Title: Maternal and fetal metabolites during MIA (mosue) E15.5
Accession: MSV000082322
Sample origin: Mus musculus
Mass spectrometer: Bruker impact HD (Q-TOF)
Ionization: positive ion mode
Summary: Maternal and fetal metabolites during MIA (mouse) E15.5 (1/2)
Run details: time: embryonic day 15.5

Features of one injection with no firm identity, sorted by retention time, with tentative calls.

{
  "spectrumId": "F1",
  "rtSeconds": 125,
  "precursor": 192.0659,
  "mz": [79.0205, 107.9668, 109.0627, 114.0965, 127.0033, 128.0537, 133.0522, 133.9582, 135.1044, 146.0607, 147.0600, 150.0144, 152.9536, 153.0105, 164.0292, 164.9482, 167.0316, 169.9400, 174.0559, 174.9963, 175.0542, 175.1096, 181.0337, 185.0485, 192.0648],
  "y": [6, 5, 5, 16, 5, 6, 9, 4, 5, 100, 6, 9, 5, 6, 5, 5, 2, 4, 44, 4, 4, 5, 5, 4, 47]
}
Best ion formula, uncertain: C10H10NO3+. This scan alone may not settle the call.

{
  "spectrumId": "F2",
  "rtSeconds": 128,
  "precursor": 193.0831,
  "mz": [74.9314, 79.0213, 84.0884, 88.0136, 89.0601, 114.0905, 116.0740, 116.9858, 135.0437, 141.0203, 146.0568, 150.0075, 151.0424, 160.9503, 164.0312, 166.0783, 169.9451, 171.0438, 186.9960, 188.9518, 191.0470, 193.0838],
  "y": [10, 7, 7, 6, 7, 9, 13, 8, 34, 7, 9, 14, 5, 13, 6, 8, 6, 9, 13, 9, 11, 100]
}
Best ion formula, uncertain: C9H14NaO3+. This ion alone may not settle the call.

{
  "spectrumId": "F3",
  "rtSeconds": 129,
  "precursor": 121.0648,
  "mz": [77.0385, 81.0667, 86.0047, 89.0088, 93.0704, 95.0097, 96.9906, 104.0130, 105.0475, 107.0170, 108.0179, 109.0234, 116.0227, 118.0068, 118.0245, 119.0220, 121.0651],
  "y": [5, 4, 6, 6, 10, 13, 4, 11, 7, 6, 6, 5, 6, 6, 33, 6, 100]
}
Best ion formula, uncertain: C8H9O+.
